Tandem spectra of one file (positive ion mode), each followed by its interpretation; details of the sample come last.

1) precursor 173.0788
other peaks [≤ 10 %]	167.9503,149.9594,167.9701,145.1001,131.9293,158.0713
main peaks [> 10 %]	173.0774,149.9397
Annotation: Best ion formula, uncertain: C6H14NaO4+. RT 1.0 min.

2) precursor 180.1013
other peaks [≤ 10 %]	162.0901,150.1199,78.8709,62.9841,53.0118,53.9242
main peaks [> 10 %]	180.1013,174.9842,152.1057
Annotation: The ion is C10H14NO2+. RT 3.2 min.

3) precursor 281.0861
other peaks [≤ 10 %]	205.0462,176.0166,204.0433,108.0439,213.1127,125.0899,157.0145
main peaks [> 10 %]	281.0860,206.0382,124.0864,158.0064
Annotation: Low-mass fragments fit 124.0864 C6H10N3+, 108.0439 C6H6NO+. RT 3.6 min.

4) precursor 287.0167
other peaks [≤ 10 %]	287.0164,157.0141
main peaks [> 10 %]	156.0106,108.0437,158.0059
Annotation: Low-mass fragments fit 108.0437 C6H6NO+. Formula candidates: C15H6ClF2N2+ (score 0.19, explains 56%). RT 4.4 min.

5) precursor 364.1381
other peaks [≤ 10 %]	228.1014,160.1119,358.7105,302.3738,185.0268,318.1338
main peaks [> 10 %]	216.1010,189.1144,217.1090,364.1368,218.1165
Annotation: Formula candidates: C18H22NO7+ (score 0.92, explains 60%). The first would be C18H21NO7 as [M+H]+. If C18H22NO7+: main product ions: 228.1014 C14H14NO2+, 218.1165 C13H16NO2+, 216.1010 C13H14NO2+, 160.1119 C11H14N+. RT 4.7 min.

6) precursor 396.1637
other peaks [≤ 10 %]	350.1230 [C17H20NO7+ (loss of C2H6O)],364.1385 [C18H22NO7+ (loss of CH4O)]
main peaks [> 10 %]	368.1685 [C18H26NO7+ (loss of CO)],350.1573 [C18H24NO6+ (loss of CH2O2)],250.1064 [C13H16NO4+],222.1111 [C12H16NO3+],318.0977,332.1131,300.0854 [C16H14NO5+ (loss of C3H12O3)],346.1260 [C18H20NO6+ (loss of CH6O2)],204.1006 [C12H14NO2+],332.1500,186.0902 [C12H12NO+],304.1169 [C16H18NO5+ (loss of C3H8O3)],306.1337,178.0854 [C10H12NO2+],318.1344,256.0962
Annotation: Ion C19H26NO8+, likely [M+H]+ of C19H25NO8; structure open. (p = 0.88). RT 4.8 min.

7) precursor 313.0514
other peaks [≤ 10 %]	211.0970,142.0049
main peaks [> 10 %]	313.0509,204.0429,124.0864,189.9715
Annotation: The ion is C12H14ClN4O2S+. RT 5.2 min.

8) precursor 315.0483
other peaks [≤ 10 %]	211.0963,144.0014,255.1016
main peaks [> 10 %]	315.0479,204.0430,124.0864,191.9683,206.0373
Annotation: Ion C12H14ClN4O2S+, likely [M+H]+ of C12H13ClN4O2S; structure open. What was isolated is the M+2 isotope of that ion. (p = 0.82). RT 5.2 min.

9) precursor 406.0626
other peaks [≤ 10 %]	186.0889,93.0565
main peaks [> 10 %]	156.0107 [C6H6NO2S+],406.0615 [C16H16N5O4S2+ (precursor)],108.0438 [C6H6NO+],251.0590 [C10H11N4O2S+]
Annotation: Best ion formula, uncertain: C16H16N5O4S2+. (p = 0.59). RT 5.2 min.
Chance of each structure for C16H15N5O4S2 [M+H]+: Nc1ccc(S(=O)(=O)Nc2ccc(S(=O)(=O)Nc3ncccn3)cc2)cc1, p=0.43; other, p=0.57

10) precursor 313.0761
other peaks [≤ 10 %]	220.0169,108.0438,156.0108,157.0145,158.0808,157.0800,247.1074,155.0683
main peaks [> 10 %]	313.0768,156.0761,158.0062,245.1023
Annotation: Low-mass fragments fit 158.0808 C7H12NO3+, 156.0761 C6H10N3O2+, 108.0438 C6H6NO+. Formula candidates: C12H14FN4O3S+ (score 0.23, explains 87%). RT 5.5 min.

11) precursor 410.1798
other peaks [≤ 10 %]	237.1354,272.0907,364.1381 [C18H22NO7+ (loss of C2H6O)],336.1429 [C17H22NO6+ (loss of C3H6O2)],332.1491
main peaks [> 10 %]	350.1582 [C18H24NO6+ (loss of C2H4O2)],382.1844 [C19H28NO7+ (loss of CO)],332.1118 [C17H18NO6+ (loss of C3H10O2)],318.0970,300.0864,346.1268 [C18H20NO6+ (loss of C2H8O2)],304.1165 [C16H18NO5+],318.1330 [C17H20NO5+ (loss of C3H8O3)],204.1007 [C12H14NO2+],256.0962,378.1523 [C19H24NO7+ (loss of CH4O)],178.0855 [C10H12NO2+],306.1311 [C16H20NO5+]
Annotation: Ion C20H28NO8+, likely [M+H]+ of C20H27NO8; structure open. (p = 0.82). RT 5.7 min.

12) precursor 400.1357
main peaks [> 10 %]	216.1010 [C13H14NO2+],185.0414 [C6H10NaO5+],239.0908 [C12H15O5+],238.0825 [C13H13NNaO2+],400.1354 [C19H23NNaO7+ (precursor)]
Annotation: Ion C19H23NNaO7+, likely [M+Na]+ of C19H23NO7; structure open. (p = 0.82). RT 5.9 min.

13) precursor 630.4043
other peaks [≤ 10 %]	133.0838,347.2035,551.6884,141.8738,342.9999,530.9477,291.1884,491.9586,217.9739,103.9192,102.8782,161.1270,512.7108,445.9130
main peaks [> 10 %]	215.1270 [C11H19O4+],259.1527 [C13H23O5+],303.1775,89.0588 [C4H9O2+]
Annotation: Best ion formula, uncertain: C29H60NO13+. This spectrum alone may not be enough to confirm it. (p = 0.62). RT 6.0 min.

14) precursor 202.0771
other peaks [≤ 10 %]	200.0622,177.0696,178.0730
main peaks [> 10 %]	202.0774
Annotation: Likely calcium adduct ion: CaC10H14N2+. (p = 0.77). RT 6.4 min.

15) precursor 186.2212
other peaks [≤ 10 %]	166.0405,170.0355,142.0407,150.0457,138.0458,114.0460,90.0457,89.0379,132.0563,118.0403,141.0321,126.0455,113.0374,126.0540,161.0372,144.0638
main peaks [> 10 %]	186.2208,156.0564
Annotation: Best ion formula, uncertain: C12H28N+. This spectrum alone may not be enough to confirm it. RT 6.5 min.

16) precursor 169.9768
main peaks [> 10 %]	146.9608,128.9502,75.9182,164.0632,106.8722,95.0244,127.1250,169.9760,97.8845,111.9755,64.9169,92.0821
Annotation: Likely inorganic or metal-containing ion. (p = 0.65). RT 6.6 min.

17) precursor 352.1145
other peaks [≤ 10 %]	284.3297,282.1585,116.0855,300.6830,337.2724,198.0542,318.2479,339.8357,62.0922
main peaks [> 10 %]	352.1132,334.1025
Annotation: Losses from the precursor: H2O to 334.1025. Formula candidates: C15H18N3O7+ (score 0.21, explains 33%); C18H19NNaO5+ (score 0.16, explains 33%). RT 6.7 min.

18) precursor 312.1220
other peaks [≤ 10 %]	229.9778,156.0100,271.7641,247.2824,100.9098,184.1026,197.9463,179.0099,63.0040,80.0376
main peaks [> 10 %]	284.0904 [C16H14NO4+ (loss of C2H4)],312.1216 [C18H18NO4+ (precursor)],266.0810 [C16H12NO3+ (loss of C2H6O)],157.0137
Annotation: Best ion formula, uncertain: C18H18NO4+. (p = 0.79). RT 6.7 min.

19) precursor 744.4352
other peaks [≤ 10 %]	169.0856 [C9H13O3+],127.1238,153.1448,239.1629 [C14H23O3+],201.1109 [C10H17O4+],421.9718,250.9809,93.9924,591.2342,506.8250
main peaks [> 10 %]	215.1270 [C11H19O4+],187.0953 [C9H15O4+],259.1525 [C13H23O5+],199.1317 [C11H19O3+],275.1466 [C13H23O6+],303.1794 [C15H27O6+],231.1205,493.2186
Annotation: Ion C34H66NO16+, likely [M+NH4]+ of C34H62O16; structure open. This scan alone may not settle the call. (p = 0.84). RT 7.1 min.

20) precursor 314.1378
other peaks [≤ 10 %]	269.0991
main peaks [> 10 %]	286.1061 [C16H16NO4+ (loss of C2H4)],268.0957 [C16H14NO3+ (loss of C2H6O)],287.1094
Annotation: Likely Coumarin 314, CCOC(=O)c1cc2cc3c4c(c2oc1=O)CCCN4CCC3 (C18H19NO4, [M+H]+). (p = 0.86). RT 8.5 min.
Chance of each structure for C18H19NO4 [M+H]+: Coumarin 314, CCOC(=O)c1cc2cc3c4c(c2oc1=O)CCCN4CCC3, p=0.86; other, p=0.14

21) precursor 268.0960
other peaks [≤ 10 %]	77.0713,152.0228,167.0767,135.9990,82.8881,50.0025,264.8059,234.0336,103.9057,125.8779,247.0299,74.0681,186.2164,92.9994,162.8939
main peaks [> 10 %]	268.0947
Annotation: Best ion formula, uncertain: C16H14NO3+. This scan alone may not settle the call. RT 9.1 min.

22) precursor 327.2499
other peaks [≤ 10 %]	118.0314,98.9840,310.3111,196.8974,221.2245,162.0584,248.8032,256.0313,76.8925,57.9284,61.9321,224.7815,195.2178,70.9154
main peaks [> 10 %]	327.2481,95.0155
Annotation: The ion is C17H36NaO4+. This ion alone may not settle the call. RT 9.7 min.

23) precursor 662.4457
other peaks [≤ 10 %]	277.2916,303.2251,525.7525,291.2405,369.8596,128.9502,349.0105,121.0638 [C8H9O+],240.7815,181.0765,335.1433,285.8833,152.0243,73.9607
main peaks [> 10 %]	87.0433 [C4H7O2+],277.2150 [C18H29O2+],233.1899,165.0903 [C10H13O2+]
Annotation: Ion C34H64NO11+, likely [M+NH4]+ of C34H60O11; structure open. This scan alone may not settle the call. (p = 0.91). RT 10.0 min.
Chance of each structure for C34H60O11 [M+NH4]+: CCCCCCCCc1ccc(OCCOCCOCCOCCOCCOCCOCCOCCOCCOC(C)=O)cc1, p=0.44; CC(=O)OCCOCCOCCOCCOCCOCCOCCOCCOCCOc1ccc(C(C)(C)CC(C)(C)C)cc1 (in silico), p=0.05; other, p=0.51

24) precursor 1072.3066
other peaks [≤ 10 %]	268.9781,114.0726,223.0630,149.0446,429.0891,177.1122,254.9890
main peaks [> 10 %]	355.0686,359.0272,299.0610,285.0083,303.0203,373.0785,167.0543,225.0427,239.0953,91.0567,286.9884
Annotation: Likely siloxane background ion. (p = 0.95). RT 13.7 min.

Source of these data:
Instrument: Q Exactive
Run details: run type: standard
Dataset: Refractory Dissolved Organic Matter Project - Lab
